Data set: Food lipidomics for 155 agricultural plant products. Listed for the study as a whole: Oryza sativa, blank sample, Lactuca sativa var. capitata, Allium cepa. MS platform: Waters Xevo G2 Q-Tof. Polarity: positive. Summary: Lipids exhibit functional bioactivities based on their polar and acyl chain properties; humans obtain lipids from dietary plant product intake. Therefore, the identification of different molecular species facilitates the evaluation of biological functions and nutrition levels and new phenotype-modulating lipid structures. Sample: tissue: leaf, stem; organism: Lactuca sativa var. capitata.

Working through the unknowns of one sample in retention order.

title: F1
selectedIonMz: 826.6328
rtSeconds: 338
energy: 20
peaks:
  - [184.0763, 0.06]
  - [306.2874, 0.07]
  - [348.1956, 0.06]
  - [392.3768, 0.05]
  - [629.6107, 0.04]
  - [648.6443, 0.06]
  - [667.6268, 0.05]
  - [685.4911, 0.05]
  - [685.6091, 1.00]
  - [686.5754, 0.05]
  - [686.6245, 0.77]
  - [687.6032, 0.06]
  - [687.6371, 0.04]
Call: Ion formula probably C47H89NO8P+.

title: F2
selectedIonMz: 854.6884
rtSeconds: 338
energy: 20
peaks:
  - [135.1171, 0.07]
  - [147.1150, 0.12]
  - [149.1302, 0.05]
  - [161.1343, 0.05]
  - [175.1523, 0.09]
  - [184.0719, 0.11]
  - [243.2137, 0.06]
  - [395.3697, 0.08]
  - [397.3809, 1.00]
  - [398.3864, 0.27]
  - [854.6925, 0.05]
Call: Ion C53H92NO7+, likely [M+NH4]+ of C53H88O7; structure open. This scan alone may not settle the call. Confidence 0.93.
Assigned peaks: 854.6925 = precursor; 397.3809 = C29H49+; 135.1171 = C10H15+
Structure candidates for C53H88O7 [M+NH4]+, most likely first: CCC=CCC=CCC=CCCCCCCCC(=O)OCC1OC(OC2CCC3(C)C(=CCC4C3CCC3(C)C(C(C)CCC(CC)C(C)C)CCC43)C2)C(O)C(O)C1O: 26%; CCCCCCC=CCC=CCCCCCCCC(=O)OCC1OC(OC2CCC3(C)C(=CCC4C3CCC3(C)C(C(C)C=CC(C)C(C)C)CCC43)C2)C(O)C(O)C1O: 4%; not listed: 70%

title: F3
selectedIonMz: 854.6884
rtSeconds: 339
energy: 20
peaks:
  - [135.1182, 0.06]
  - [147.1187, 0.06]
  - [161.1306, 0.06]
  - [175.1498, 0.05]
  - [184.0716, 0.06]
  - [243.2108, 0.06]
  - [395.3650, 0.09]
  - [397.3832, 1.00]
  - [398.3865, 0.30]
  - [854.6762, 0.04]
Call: Ion C53H92NO7+, likely [M+NH4]+ of C53H88O7; structure open. This scan alone may not settle the call. Confidence 0.93.
Assigned peaks: 397.3832 = C29H49+; 243.2108 = C18H27+
Structure candidates for C53H88O7 [M+NH4]+, most likely first: CCC=CCC=CCC=CCCCCCCCC(=O)OCC1OC(OC2CCC3(C)C(=CCC4C3CCC3(C)C(C(C)CCC(CC)C(C)C)CCC43)C2)C(O)C(O)C1O: 26%; CCCCCCC=CCC=CCCCCCCCC(=O)OCC1OC(OC2CCC3(C)C(=CCC4C3CCC3(C)C(C(C)C=CC(C)C(C)C)CCC43)C2)C(O)C(O)C1O: 4%; not listed: 70%

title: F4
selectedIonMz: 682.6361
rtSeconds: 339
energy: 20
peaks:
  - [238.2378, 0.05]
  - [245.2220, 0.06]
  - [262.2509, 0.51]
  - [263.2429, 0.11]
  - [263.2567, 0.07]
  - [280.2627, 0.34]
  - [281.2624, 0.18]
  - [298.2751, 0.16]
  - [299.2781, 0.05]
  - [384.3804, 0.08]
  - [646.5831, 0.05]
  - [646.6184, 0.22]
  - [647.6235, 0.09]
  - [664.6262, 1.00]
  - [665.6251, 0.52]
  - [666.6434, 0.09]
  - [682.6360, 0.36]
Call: Composition C42H84NO5+; not identified further. This scan alone may not settle the call.

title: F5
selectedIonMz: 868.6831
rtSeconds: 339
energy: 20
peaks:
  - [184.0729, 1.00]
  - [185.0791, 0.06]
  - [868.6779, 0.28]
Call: Ion C50H95NO8P+, likely [M+H]+ of C50H94NO8P; structure open. Confidence 0.84.
Assigned peaks: 868.6779 = precursor; 184.0729 = C5H15NO4P+

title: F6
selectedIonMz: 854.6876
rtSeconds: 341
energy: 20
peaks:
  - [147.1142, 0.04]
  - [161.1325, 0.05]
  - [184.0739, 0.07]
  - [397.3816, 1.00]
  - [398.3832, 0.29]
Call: Ion C53H92NO7+, likely [M+NH4]+ of C53H88O7; structure open. This scan alone may not settle the call. Confidence 0.93.
Assigned peaks: 397.3816 = C29H49+; 161.1325 = C12H17+
Structure candidates for C53H88O7 [M+NH4]+, most likely first: CCC=CCC=CCC=CCCCCCCCC(=O)OCC1OC(OC2CCC3(C)C(=CCC4C3CCC3(C)C(C(C)CCC(CC)C(C)C)CCC43)C2)C(O)C(O)C1O: 26%; CCCCCCC=CCC=CCCCCCCCC(=O)OCC1OC(OC2CCC3(C)C(=CCC4C3CCC3(C)C(C(C)C=CC(C)C(C)C)CCC43)C2)C(O)C(O)C1O: 4%; not listed: 70%

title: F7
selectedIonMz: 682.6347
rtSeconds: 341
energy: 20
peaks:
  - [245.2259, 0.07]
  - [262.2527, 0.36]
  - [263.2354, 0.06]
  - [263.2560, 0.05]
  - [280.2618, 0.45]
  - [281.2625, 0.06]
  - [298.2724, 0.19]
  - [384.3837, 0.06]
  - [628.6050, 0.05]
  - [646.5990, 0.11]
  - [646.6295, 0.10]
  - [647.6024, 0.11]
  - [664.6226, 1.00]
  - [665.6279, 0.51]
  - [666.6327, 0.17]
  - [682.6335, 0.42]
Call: Composition C42H84NO5+; not identified further. This scan alone may not settle the call.

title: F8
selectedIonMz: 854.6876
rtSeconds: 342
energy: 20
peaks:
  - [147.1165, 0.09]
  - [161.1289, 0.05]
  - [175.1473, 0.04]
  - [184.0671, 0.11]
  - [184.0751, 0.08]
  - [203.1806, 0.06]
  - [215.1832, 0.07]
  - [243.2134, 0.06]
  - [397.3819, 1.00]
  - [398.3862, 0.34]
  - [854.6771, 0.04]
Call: Ion C53H92NO7+, likely [M+NH4]+ of C53H88O7; structure open. This scan alone may not settle the call. Confidence 0.93.
Assigned peaks: 854.6771 = precursor; 397.3819 = C29H49+; 184.0751 = C12H10NO+; 175.1473 = C13H19+; 147.1165 = C11H15+
Structure candidates for C53H88O7 [M+NH4]+, most likely first: CCC=CCC=CCC=CCCCCCCCC(=O)OCC1OC(OC2CCC3(C)C(=CCC4C3CCC3(C)C(C(C)CCC(CC)C(C)C)CCC43)C2)C(O)C(O)C1O: 26%; CCCCCCC=CCC=CCCCCCCCC(=O)OCC1OC(OC2CCC3(C)C(=CCC4C3CCC3(C)C(C(C)C=CC(C)C(C)C)CCC43)C2)C(O)C(O)C1O: 4%; not listed: 70%

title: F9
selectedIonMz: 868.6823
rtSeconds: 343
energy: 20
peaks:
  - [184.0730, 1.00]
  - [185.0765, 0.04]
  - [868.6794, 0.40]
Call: A weak lead: PC 42:3, C50H94NO8P, [M+H]+. This scan alone may not settle the call. Confidence 0.66.
Assigned peaks: 868.6794 = precursor; 184.0730 = C5H15NO4P+

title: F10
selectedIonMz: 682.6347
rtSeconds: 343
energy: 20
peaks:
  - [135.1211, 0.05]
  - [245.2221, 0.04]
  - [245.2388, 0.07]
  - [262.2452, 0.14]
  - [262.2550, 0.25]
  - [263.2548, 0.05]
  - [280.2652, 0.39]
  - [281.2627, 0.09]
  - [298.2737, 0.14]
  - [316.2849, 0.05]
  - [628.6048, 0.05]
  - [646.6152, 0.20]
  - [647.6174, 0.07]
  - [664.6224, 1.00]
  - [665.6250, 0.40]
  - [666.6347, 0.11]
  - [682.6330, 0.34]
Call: Ion C42H84NO5+, likely [M+H]+ of C42H83NO5; structure open. This scan alone may not settle the call. Confidence 0.70.
Assigned peaks: 682.6330 = precursor; 664.6224 = C42H82NO4+ (H2O lost); 646.6152 = C42H80NO3+ (2 H2O lost); 628.6048 = C42H78NO2+ (3 H2O lost); 316.2849 = C18H38NO3+; 298.2737 = C18H36NO2+

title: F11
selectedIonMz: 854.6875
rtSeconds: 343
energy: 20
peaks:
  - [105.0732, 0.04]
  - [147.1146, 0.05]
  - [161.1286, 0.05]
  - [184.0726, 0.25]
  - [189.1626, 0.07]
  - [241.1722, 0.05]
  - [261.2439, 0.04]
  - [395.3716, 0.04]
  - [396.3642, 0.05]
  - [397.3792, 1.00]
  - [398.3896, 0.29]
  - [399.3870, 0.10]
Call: Composition C53H92NO7+; not identified further. This scan alone may not settle the call.

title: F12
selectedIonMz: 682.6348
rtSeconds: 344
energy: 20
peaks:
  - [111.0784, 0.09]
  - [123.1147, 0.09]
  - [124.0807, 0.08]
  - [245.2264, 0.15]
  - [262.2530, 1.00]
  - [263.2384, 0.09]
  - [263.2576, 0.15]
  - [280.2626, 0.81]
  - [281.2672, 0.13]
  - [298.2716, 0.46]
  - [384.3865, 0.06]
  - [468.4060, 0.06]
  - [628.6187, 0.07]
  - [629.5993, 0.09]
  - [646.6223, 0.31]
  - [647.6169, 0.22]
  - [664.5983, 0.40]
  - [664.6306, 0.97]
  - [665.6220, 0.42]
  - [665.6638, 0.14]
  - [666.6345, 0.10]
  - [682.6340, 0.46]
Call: Composition C42H84NO5+; not identified further. This scan alone may not settle the call.

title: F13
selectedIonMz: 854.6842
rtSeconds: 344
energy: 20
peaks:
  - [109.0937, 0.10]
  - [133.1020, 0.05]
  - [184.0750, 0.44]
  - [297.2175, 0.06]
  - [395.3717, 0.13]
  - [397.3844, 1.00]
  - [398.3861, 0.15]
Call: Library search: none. No formula scored well.

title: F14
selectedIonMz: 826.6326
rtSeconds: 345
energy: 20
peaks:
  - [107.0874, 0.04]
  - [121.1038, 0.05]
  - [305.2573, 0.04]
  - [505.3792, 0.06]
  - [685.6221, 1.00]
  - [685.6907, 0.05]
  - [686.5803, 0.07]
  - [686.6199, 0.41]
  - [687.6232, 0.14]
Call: Ion formula probably C47H89NO8P+. This scan alone may not settle the call.

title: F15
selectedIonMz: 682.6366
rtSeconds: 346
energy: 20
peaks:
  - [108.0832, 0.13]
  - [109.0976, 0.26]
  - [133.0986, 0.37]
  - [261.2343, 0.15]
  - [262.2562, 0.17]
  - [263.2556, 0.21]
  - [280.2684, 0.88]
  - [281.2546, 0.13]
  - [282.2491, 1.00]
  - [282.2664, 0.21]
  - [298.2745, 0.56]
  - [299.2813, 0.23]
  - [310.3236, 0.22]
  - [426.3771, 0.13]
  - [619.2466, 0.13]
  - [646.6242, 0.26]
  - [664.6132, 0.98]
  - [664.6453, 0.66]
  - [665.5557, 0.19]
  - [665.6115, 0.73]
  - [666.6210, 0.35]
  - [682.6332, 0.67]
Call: Composition C42H84NO5+; not identified further. This scan alone may not settle the call. Some main peaks are unassigned, so the spectrum may be mixed.

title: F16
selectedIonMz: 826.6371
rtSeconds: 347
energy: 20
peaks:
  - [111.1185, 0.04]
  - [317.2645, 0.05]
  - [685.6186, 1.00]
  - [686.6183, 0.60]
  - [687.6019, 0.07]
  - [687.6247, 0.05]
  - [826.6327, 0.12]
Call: Composition C47H89NO8P+; not identified further.

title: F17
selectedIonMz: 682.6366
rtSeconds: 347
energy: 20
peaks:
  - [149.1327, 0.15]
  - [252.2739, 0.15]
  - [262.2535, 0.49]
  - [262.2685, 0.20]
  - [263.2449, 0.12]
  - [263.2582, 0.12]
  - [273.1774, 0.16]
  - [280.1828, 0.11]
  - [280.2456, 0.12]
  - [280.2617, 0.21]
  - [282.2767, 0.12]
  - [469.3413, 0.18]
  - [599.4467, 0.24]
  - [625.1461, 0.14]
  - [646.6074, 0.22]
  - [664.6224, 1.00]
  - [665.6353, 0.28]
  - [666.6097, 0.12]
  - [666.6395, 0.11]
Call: Composition C42H84NO5+; not identified further. This scan alone may not settle the call.

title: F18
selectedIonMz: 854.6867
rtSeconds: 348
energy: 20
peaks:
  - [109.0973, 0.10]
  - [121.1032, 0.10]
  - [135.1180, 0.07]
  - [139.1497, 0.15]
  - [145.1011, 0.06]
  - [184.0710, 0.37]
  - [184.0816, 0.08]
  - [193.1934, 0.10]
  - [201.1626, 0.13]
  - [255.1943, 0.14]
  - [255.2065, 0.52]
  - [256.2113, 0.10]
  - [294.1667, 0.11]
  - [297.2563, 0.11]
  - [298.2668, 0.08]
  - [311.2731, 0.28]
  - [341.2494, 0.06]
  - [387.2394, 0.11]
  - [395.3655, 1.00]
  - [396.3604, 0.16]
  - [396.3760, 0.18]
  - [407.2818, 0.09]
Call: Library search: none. No formula scored well. Low-mass fragments fit 145.1011 C11H13+.

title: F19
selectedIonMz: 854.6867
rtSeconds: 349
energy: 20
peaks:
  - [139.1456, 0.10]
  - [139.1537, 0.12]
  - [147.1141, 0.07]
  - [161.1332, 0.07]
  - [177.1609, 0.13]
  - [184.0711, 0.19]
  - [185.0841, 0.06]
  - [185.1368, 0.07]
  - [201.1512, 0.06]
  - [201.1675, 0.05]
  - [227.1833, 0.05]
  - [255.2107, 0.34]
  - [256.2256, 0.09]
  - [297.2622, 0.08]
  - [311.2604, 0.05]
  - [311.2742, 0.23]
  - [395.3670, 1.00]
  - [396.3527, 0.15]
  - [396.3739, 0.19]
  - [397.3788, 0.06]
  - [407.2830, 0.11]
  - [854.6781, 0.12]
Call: [M+NH4]+ of C53H88O7; a weak lead is CCCCCCC=CCC=CCCCCCCCC(=O)OCC1OC(OC2CCC3(C)C(=CCC4C3CCC3(C)C(C(C)C=CC(C)C(C)C)CCC43)C2)C(O)C(O)C1O or something close to it. Confidence 0.52.
Assigned peaks: 854.6781 = precursor; 407.2830 = C27H37NO2+•; 396.3739 = C29H48+•; 395.3670 = C29H47+; 311.2742 = C23H35+; 255.2107 = C19H27+; 161.1332 = C12H17+
Structure candidates for C53H88O7 [M+NH4]+, most likely first: CCCCCCC=CCC=CCCCCCCCC(=O)OCC1OC(OC2CCC3(C)C(=CCC4C3CCC3(C)C(C(C)C=CC(C)C(C)C)CCC43)C2)C(O)C(O)C1O: 9%; CC=C(CCC(C)C1CCC2C3CC=C4CC(OC5OC(COC(=O)CCCCCCCC=CCC=CCCCCC)C(O)C(O)C5O)CCC4(C)C3CCC12C)C(C)C: 7%; CCCCCC=CCC=CCCCCCCCC(=O)OCC1OC(OC2CCC3(C)C(=CCC4C3CCC3(C)C(C(C)C=CC(CC)C(C)C)CCC43)C2)C(O)C(O)C1O: 6%; C=C(C)C(C=CC(C)C1CCC2C3CC=C4CC(OC5OC(COC(=O)CCCCCCCC=CCCCCCCCC)C(O)C(O)C5O)CCC4(C)C3CCC12C)CC: 3%; not listed: 75%

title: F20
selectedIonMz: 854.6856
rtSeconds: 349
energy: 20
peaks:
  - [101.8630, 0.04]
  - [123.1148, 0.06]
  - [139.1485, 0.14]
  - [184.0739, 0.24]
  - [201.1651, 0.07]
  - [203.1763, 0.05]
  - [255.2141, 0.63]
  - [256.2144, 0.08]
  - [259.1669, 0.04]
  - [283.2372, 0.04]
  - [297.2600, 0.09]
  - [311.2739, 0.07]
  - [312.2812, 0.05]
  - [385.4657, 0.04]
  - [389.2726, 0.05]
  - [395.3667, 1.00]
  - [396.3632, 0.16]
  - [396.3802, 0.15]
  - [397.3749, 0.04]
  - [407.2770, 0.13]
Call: [M+NH4]+ of C53H88O7; a weak lead is CCCCCCC=CCC=CCCCCCCCC(=O)OCC1OC(OC2CCC3(C)C(=CCC4C3CCC3(C)C(C(C)C=CC(C)C(C)C)CCC43)C2)C(O)C(O)C1O or something close to it. Confidence 0.52.
Assigned peaks: 407.2770 = C24H39O5+; 396.3632 = C28H46N+; 395.3667 = C29H47+; 311.2739 = C23H35+; 184.0739 = C9H12O4+•; 139.1485 = C10H19+
Structure candidates for C53H88O7 [M+NH4]+, most likely first: C=C(C)C(CC)CCC(C)C1CCC2C3CC=C4CC(OC5OC(COC(=O)CCCCCCCC=CCC=CCCCCC)C(O)C(O)C5O)CCC4(C)C3CCC12C: 10%; CCCCCCC=CCC=CCCCCCCCC(=O)OCC1OC(OC2CCC3(C)C(=CCC4C3CCC3(C)C(C(C)C=CC(C)C(C)C)CCC43)C2)C(O)C(O)C1O: 6%; not listed: 84%

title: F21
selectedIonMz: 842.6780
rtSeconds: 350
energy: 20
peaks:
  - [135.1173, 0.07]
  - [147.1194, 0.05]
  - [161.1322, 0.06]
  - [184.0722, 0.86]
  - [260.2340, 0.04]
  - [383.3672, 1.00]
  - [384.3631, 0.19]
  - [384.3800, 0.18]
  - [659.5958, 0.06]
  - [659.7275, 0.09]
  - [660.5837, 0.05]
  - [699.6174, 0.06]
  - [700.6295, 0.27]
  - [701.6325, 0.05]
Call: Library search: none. No formula scored well. Low-mass fragments fit 161.1322 C12H17+, 135.1173 C10H15+.

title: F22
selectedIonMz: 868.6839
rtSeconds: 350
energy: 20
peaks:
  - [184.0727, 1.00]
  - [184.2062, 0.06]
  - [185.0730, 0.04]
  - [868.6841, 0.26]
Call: Ion C50H95NO8P+, likely [M+H]+ of C50H94NO8P; structure open. Likely class: Glycerophospholipids. Confidence 0.83.
Assigned peaks: 868.6841 = precursor; 184.2062 = C12H26N+; 184.0727 = C5H15NO4P+
